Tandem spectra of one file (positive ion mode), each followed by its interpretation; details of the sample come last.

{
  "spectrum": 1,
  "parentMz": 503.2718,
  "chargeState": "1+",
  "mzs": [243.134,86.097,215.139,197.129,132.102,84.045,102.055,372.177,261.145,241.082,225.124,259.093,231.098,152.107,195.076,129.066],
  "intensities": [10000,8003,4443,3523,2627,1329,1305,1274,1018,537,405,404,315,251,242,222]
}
Tentatively CC(C)CC(N)C(=O)NC(CCC(=O)O)C(=O)NC(CCC(=O)O)C(=O)NC(CC(C)C)C(=O)O or a related isomer (C22H38N4O9, [M+H]+). Observed at 131 s.
Ranked candidates for C22H38N4O9 [M+H]+: CC(C)CC(N)C(=O)NC(CCC(=O)O)C(=O)NC(CCC(=O)O)C(=O)NC(CC(C)C)C(=O)O (34%) | not listed (66%)
Peaks: 84.045 C4H6NO+ | 86.097 C5H12N+ | 102.055 C4H8NO2+ | 132.102 C6H14NO2+ | 197.129 C10H17N2O2+ | 215.139 C10H19N2O3+ | 225.124 C11H17N2O3+ | 241.082 C10H13N2O5+ | 243.134 C11H19N2O4+ | 259.093 C10H15N2O6+ | 261.145 C11H21N2O5+ | 372.177 C16H26N3O7+ loss of C6H13NO2

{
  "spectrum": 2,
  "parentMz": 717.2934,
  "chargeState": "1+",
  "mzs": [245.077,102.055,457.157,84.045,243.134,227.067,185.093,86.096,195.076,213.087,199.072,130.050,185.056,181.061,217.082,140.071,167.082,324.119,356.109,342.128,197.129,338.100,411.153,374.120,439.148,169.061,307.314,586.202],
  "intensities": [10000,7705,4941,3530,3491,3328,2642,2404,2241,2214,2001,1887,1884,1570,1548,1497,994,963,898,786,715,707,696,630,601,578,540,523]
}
C29H45N6O15+; most likely C29H44N6O15 as [M+H]+. No structure assigned. This scan alone may not settle the call. Observed at 130 s.
Peaks: 84.045 C4H6NO+ | 86.096 C5H12N+ | 102.055 C4H8NO2+ | 130.050 C5H8NO3+ | 140.071 C7H10NO2+ | 167.082 C8H11N2O2+ | 169.061 C7H9N2O3+ | 181.061 C8H9N2O3+ | 185.056 C7H9N2O4+ | 185.093 C8H13N2O3+ | 195.076 C9H11N2O3+ | 197.129 C10H17N2O2+ | 199.072 C8H11N2O4+ | 213.087 C9H13N2O4+ | 217.082 C8H13N2O5+ | 243.134 C11H19N2O4+ | 245.077 C9H13N2O6+ | 324.119 C14H18N3O6+ | 342.128 C26H16N+ | 356.109 C14H18N3O8+ | 374.120 C14H20N3O9+

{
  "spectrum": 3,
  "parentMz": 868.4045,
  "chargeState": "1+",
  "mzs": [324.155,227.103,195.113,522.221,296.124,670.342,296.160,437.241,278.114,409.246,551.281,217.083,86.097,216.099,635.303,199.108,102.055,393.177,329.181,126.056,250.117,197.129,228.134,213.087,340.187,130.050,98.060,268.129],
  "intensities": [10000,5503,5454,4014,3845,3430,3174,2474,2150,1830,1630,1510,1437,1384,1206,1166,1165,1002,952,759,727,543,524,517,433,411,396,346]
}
C37H58N9O15+; most likely C37H57N9O15 as [M+H]+. No structure assigned. Observed at 129 s.
Peaks: 86.097 C5H12N+ | 102.055 C4H8NO2+ | 126.056 C6H8NO2+ | 130.050 C5H8NO3+ | 195.113 C10H15N2O2+ | 197.129 C10H17N2O2+ | 199.108 C9H15N2O3+ | 213.087 C9H13N2O4+ | 227.103 C10H15N2O4+ | 228.134 C10H18N3O3+ | 296.124 C13H18N3O5+ | 296.160 C14H22N3O4+ | 324.155 C15H22N3O5+

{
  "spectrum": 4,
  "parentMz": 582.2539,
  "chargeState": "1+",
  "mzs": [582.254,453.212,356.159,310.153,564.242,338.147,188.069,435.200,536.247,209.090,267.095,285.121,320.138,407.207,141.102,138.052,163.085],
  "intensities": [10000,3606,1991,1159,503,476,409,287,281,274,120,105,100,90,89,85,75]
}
Likely CC(N)C(=O)N1CCCC1C(=O)NC(Cc1ccccc1)C(=O)N1CCCC1C(=O)NC(CCC(=O)O)C(=O)O or a close isomer (C27H37N5O8, [M+Na]+). Observed at 129 s.
Ranked candidates for C27H37N5O8 [M+Na]+: CC(N)C(=O)N1CCCC1C(=O)NC(Cc1ccccc1)C(=O)N1CCCC1C(=O)NC(CCC(=O)O)C(=O)O (74%) | not listed (26%)
Peaks: 188.069 C9H11NNaO2+ | 209.090 C8H14N2NaO3+ | 310.153 C16H21N3NaO2+ | 356.159 C17H23N3NaO4+ | 453.212 C22H30N4NaO5+ loss of C5H7NO3 | 536.247 C26H35N5NaO6+ loss of CH2O2 | 564.242 C27H35N5NaO7+ loss of H2O | 582.254 precursor

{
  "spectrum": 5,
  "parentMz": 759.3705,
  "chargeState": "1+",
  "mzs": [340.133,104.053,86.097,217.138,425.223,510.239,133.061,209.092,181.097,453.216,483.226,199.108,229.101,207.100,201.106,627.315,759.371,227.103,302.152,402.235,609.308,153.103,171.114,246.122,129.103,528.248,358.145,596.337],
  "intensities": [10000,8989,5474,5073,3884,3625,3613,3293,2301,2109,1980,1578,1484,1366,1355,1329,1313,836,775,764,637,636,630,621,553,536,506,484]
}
Ion formula probably C32H55N8O11S+. Observed at 134 s.
Ranked candidates for C32H54N8O11S [M+H]+: CSCCC(NC(=O)C1CCCN1C(=O)C(N)CCC(=O)O)C(=O)NC(CC(C)C)C(=O)NCC(=O)NC(C(=O)NC(CC(N)=O)C(=O)O)C(C)C (in silico) (16%) | not listed (84%)
Peaks: 86.097 C5H12N+ | 104.053 C4H10NS+ | 129.103 C6H13N2O+ | 133.061 C4H9N2O3+ | 153.103 C8H13N2O+ | 171.114 C8H15N2O2+ | 207.100 C10H13N3O2+• | 217.138 C10H21N2OS+ | 759.371 precursor

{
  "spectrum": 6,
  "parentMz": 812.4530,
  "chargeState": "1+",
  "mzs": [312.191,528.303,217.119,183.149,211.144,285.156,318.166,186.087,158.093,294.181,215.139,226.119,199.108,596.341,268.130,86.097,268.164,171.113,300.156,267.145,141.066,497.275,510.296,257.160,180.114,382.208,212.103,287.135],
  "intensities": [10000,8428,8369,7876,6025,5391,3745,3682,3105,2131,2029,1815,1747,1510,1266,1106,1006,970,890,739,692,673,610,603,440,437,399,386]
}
C36H62N9O12+; most likely C36H61N9O12 as [M+H]+. No structure assigned. Observed at 125 s.
Peaks: 86.097 C5H12N+ | 141.066 C6H9N2O2+ | 158.093 C6H12N3O2+ | 171.113 C8H15N2O2+ | 180.114 C9H14N3O+ | 183.149 C10H19N2O+ | 186.087 C7H12N3O3+ | 199.108 C9H15N2O3+ | 211.144 C11H19N2O2+ | 215.139 C10H19N2O3+ | 217.119 C9H17N2O4+ | 226.119 C10H16N3O3+ | 268.164 C11H20N6O2+• | 294.181 C15H24N3O3+ | 312.191 C15H26N3O4+ | 318.166 C13H24N3O6+

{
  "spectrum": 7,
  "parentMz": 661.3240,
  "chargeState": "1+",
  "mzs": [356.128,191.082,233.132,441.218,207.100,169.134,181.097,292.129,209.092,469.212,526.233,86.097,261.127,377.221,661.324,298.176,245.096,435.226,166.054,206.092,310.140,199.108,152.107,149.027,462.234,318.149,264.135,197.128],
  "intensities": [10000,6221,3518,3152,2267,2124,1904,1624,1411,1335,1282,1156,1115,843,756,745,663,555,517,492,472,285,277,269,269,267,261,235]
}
Formula candidates: C36H45N4O8+, score 0.25. By mass alone: 169.134 C9H17N2O+, 86.097 C5H12N+. Observed at 134 s.

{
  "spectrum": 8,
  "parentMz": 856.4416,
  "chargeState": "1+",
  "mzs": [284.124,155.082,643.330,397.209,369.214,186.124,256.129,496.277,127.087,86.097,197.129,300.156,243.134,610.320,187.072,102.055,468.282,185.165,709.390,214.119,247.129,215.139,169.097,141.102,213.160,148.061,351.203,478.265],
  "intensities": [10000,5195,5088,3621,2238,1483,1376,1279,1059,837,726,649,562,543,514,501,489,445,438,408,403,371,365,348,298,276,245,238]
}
C37H62N9O14+; most likely C37H61N9O14 as [M+H]+. No structure assigned. Class: Carboxylic acids and derivatives. Observed at 133 s.
Peaks: 86.097 C5H12N+ | 102.055 C4H8NO2+ | 127.087 C6H11N2O+ | 155.082 C7H11N2O2+ | 185.165 C10H21N2O+ | 186.124 C8H16N3O2+ | 187.072 C7H11N2O4+ | 197.129 C10H17N2O2+ | 214.119 C9H16N3O3+ | 243.134 C11H19N2O4+ | 247.129 C10H19N2O5+ | 256.129 C11H18N3O4+ | 284.124 C12H18N3O5+ | 300.156 C13H22N3O5+

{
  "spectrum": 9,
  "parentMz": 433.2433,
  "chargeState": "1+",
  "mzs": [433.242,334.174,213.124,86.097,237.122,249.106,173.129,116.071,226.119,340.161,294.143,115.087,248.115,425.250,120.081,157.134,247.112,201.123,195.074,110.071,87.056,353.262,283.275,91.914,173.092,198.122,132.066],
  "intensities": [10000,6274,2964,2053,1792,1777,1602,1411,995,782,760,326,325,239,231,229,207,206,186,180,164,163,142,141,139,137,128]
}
C20H34N4NaO5+; most likely C20H34N4O5 as [M+Na]+. No structure assigned. This scan alone may not settle the call. Observed at 130 s.
Peaks: 86.097 C5H12N+ | 115.087 C5H11N2O+ | 116.071 C5H10NO2+ | 173.129 C8H17N2O2+ | 213.124 C10H17N2O3+ | 226.119 C10H16N3O3+ | 237.122 C10H18N2NaO3+ loss of C10H16N2O2 | 294.143 C12H21N3NaO4+ loss of C8H13NO | 334.174 C15H25N3NaO4+ loss of C5H9NO | 433.242 precursor

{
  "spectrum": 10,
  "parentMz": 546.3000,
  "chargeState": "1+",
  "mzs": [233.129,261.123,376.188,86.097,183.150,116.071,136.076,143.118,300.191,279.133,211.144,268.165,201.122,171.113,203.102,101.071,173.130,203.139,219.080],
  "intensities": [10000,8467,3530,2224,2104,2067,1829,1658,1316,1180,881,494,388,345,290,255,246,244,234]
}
Formula candidates: C29H44N3O5S+, score 0.10. By mass alone: 143.118 C7H15N2O+, 136.076 C8H10NO+, 116.071 C5H10NO2+, 86.097 C5H12N+. Possible markers: 136.076 (tyrosine immonium), 86.097 (leucine or isoleucine immonium). Observed at 130 s.

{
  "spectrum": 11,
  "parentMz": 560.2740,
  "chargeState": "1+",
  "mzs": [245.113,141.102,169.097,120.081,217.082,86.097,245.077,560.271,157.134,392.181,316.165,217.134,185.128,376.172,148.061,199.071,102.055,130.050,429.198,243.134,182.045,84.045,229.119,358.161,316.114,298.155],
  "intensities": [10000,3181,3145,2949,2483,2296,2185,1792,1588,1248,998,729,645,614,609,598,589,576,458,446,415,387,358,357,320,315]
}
Tentatively CC(N)C(=O)N1CCCC1C(=O)NC(Cc1ccccc1)C(=O)N1CCCC1C(=O)NC(CCC(=O)O)C(=O)O or a related isomer (C27H37N5O8, [M+H]+). This scan alone may not settle the call. Observed at 133 s.
Ranked candidates for C27H37N5O8 [M+H]+: CC(N)C(=O)N1CCCC1C(=O)NC(Cc1ccccc1)C(=O)N1CCCC1C(=O)NC(CCC(=O)O)C(=O)O (59%) | not listed (41%)
Peaks: 86.097 C5H12N+ | 102.055 C4H8NO2+ | 120.081 C8H10N+ | 130.050 C5H8NO3+ | 141.102 C7H13N2O+ | 148.061 C5H10NO4+ | 157.134 C8H17N2O+ | 169.097 C8H13N2O2+ | 182.045 C8H8NO4+ | 185.128 C9H17N2O2+ | 199.071 C8H11N2O4+ | 217.082 C8H13N2O5+ | 217.134 C13H17N2O+ | 243.134 C11H19N2O4+ | 245.077 C9H13N2O6+ | 245.113 C10H17N2O5+ | 316.165 C17H22N3O3+ | 376.172 C15H26N3O8+ loss of C12H12N2 | 392.181 C19H26N3O6+ loss of C8H12N2O2 | 429.198 C18H29N4O8+ loss of C9H9N | 560.271 precursor

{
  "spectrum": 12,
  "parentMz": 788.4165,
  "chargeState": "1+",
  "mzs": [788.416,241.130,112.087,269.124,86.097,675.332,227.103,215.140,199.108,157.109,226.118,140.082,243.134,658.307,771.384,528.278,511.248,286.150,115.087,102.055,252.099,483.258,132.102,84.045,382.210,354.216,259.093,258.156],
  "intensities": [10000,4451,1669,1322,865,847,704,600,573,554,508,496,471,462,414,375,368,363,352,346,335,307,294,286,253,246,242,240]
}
C33H58N9O13+; most likely C33H57N9O13 as [M+H]+. No structure assigned. Observed at 127 s.
Ranked candidates for C33H57N9O13 [M+H]+: CC(C)CC(NC(=O)C(CCC(=O)O)NC(=O)C(CCC(=O)O)NC(=O)C(CC(C)C)NC(=O)C(CCC(=O)O)NC(=O)C(N)CCCN=C(N)N)C(=O)O (19%) | not listed (81%)
Peaks: 84.045 C4H6NO+ | 86.097 C5H12N+ | 102.055 C4H8NO2+ | 112.087 C5H10N3+ | 115.087 C5H11N2O+ | 132.102 C6H14NO2+ | 140.082 C6H10N3O+ | 157.109 C6H13N4O+ | 199.108 C9H15N2O3+ | 215.140 C10H19N2O3+ | 226.118 C10H16N3O3+ | 227.103 C10H15N2O4+ | 241.130 C10H17N4O3+ | 258.156 C10H20N5O3+ | 354.216 C17H24N9+ | 675.332 C27H47N8O12+ loss of C6H11NO | 788.416 precursor

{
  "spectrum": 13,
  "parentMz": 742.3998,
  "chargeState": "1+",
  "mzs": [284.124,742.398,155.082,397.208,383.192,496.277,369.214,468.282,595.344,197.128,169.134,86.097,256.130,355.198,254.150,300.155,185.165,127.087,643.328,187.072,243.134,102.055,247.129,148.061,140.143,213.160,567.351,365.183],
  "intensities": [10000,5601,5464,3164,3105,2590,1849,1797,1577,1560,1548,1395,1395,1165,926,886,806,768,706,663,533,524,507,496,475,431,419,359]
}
Tentatively CCC(C)C(NC(=O)C(CCC(=O)O)NC(=O)CNC(=O)C1CCCN1C(=O)C(N)C(C)C)C(=O)NC(C(=O)NC(CCC(=O)O)C(=O)O)C(C)C or a related isomer (C33H55N7O12, [M+H]+). Observed at 128 s.
Ranked candidates for C33H55N7O12 [M+H]+: CCC(C)C(NC(=O)C(CCC(=O)O)NC(=O)CNC(=O)C1CCCN1C(=O)C(N)C(C)C)C(=O)NC(C(=O)NC(CCC(=O)O)C(=O)O)C(C)C (55%) | CC(C)CC(NC(=O)C(CCC(=O)O)NC(=O)CNC(=O)C1CCCN1C(=O)C(N)C(C)C)C(=O)NC(C(=O)NC(CCC(=O)O)C(=O)O)C(C)C (in silico) (3%) | not listed (42%)
Peaks: 86.097 C5H12N+ | 102.055 C4H8NO2+ | 127.087 C6H11N2O+ | 140.143 C9H18N+ | 148.061 C5H10NO4+ | 155.082 C7H11N2O2+ | 169.134 C9H17N2O+ | 185.165 C10H21N2O+ | 197.128 C10H17N2O2+ | 213.160 C11H21N2O2+ | 243.134 C11H19N2O4+ | 254.150 C12H20N3O3+ | 256.130 C11H18N3O4+ | 284.124 C12H18N3O5+ | 643.328 C28H47N6O11+ loss of C5H9NO | 742.398 precursor

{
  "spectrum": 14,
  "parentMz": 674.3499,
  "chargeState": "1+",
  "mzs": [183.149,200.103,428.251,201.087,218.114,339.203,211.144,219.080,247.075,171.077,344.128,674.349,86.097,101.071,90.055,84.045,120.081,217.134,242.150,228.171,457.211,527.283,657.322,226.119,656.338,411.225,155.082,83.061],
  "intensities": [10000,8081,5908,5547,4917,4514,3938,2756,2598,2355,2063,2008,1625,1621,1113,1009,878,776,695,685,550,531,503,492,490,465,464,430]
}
Tentatively CC(C)C(NC(=O)C(CO)NC(=O)C(CCC(N)=O)NC(=O)C1CCCN1C(=O)C1CCCN1C(=O)C(N)Cc1ccccc1)C(=O)O or a related isomer (C32H47N7O9, [M+H]+). This scan alone may not settle the call. Observed at 129 s.
Ranked candidates for C32H47N7O9 [M+H]+: CC(C)C(NC(=O)C(CO)NC(=O)C(CCC(N)=O)NC(=O)C1CCCN1C(=O)C1CCCN1C(=O)C(N)Cc1ccccc1)C(=O)O (63%) | not listed (37%)
Peaks: 83.061 C4H7N2+ | 84.045 C4H6NO+ | 86.097 C5H12N+ | 90.055 C3H8NO2+ | 101.071 C4H9N2O+ | 120.081 C8H10N+ | 155.082 C7H11N2O2+ | 171.077 C7H11N2O3+ | 183.149 C10H19N2O+ | 200.103 C8H14N3O3+ | 201.087 C8H13N2O4+ | 211.144 C11H19N2O2+ | 217.134 C13H17N2O+ | 218.114 C8H16N3O4+ | 219.080 C16H11O+ | 226.119 C10H16N3O3+ | 228.171 C11H22N3O2+ | 242.150 C11H20N3O3+ | 247.075 C17H11O2+ | 344.128 C22H18NO3+ | 428.251 C19H34N5O6+ | 527.283 C23H39N6O8+ loss of C9H9NO | 674.349 precursor

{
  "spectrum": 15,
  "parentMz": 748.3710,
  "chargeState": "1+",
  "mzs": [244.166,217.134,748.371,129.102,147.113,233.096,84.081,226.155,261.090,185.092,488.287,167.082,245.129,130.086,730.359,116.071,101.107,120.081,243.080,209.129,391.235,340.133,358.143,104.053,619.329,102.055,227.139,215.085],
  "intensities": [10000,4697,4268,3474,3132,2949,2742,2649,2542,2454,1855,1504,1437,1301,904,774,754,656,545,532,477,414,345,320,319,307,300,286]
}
Likely CSCCC(NC(=O)C(N)CCC(=O)O)C(=O)N1CCCC1C(=O)NC(Cc1ccccc1)C(=O)N1CCCC1C(=O)NC(CCCCN)C(=O)O or a close isomer (C35H53N7O9S, [M+H]+). Class: Polypeptides. Observed at 129 s.
Ranked candidates for C35H53N7O9S [M+H]+: CSCCC(NC(=O)C(N)CCC(=O)O)C(=O)N1CCCC1C(=O)NC(Cc1ccccc1)C(=O)N1CCCC1C(=O)NC(CCCCN)C(=O)O (78%) | not listed (22%)
Peaks: 84.081 C5H10N+ | 101.107 C5H13N2+ | 116.071 C5H10NO2+ | 120.081 C8H10N+ | 129.102 C6H13N2O+ | 130.086 C6H12NO2+ | 147.113 C6H15N2O2+ | 167.082 C8H11N2O2+ | 185.092 C8H13N2O3+ | 209.129 C11H17N2O2+ | 217.134 C13H17N2O+ | 226.155 C11H20N3O2+ | 244.166 C11H22N3O3+ | 245.129 C14H17N2O2+ | 730.359 C35H52N7O8S+ loss of H2O | 748.371 precursor

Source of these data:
Organisms in the study include: Pseudomonas, Bacillus
Acquired on: Q Exactive
This injection: time: 48 hours
Data set: Pseud Bac timecourse
